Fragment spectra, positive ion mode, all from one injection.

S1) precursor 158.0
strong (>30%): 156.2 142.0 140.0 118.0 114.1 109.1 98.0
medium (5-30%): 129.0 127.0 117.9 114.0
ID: Likely inorganic or metal-containing ion. Confidence 0.65. Retention 0.9 min.

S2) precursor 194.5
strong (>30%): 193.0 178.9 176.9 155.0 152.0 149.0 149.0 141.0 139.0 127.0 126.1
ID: Likely inorganic or metal-containing ion. Confidence 0.65. Retention 2.0 min.

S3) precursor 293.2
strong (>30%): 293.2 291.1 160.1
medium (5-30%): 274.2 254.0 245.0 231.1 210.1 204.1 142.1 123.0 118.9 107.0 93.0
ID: [M+H]+ of C14H32N2O4; best candidate, uncertain: Edetol, CC(O)CN(CCN(CC(C)O)CC(C)O)CC(C)O. Retention 2.1 min.

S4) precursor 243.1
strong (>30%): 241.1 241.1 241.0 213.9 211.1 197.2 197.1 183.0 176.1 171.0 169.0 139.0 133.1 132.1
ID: Tentative composition C11H19N2O4+. This scan alone may not settle the call. Retention 2.2 min.

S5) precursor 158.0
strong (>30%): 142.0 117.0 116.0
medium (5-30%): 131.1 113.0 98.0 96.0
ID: Likely inorganic or metal-containing ion. Confidence 0.65. Retention 5.0 min.

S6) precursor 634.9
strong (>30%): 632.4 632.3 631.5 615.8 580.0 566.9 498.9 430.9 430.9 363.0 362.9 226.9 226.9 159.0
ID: Likely inorganic or metal-containing ion. Confidence 0.65. Retention 8.8 min.

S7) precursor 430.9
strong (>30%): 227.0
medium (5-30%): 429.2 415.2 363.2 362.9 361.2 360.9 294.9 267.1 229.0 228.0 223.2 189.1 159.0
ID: Likely inorganic or metal-containing ion. This scan alone may not settle the call. Confidence 0.78. Retention 9.1 min.

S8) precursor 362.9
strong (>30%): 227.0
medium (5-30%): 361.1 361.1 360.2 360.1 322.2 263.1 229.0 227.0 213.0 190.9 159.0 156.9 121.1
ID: Likely inorganic or metal-containing ion. This scan alone may not settle the call. Confidence 0.78. Retention 9.4 min.

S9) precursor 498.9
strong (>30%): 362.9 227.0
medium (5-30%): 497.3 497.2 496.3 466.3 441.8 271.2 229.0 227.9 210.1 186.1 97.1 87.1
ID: Likely inorganic or metal-containing ion. This scan alone may not settle the call. Confidence 0.63. Retention 9.7 min.

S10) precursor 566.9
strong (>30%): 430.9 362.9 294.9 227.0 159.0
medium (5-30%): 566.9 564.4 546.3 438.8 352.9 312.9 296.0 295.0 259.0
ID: Likely inorganic or metal-containing ion. Confidence 0.65. Retention 10.1 min.

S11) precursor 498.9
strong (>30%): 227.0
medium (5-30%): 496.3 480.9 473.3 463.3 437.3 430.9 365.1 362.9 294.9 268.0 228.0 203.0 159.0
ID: Likely inorganic or metal-containing ion. Confidence 0.65. Retention 10.1 min.

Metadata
Species named by the depositors: Homo sapiens
Instrument: maXis
Dataset: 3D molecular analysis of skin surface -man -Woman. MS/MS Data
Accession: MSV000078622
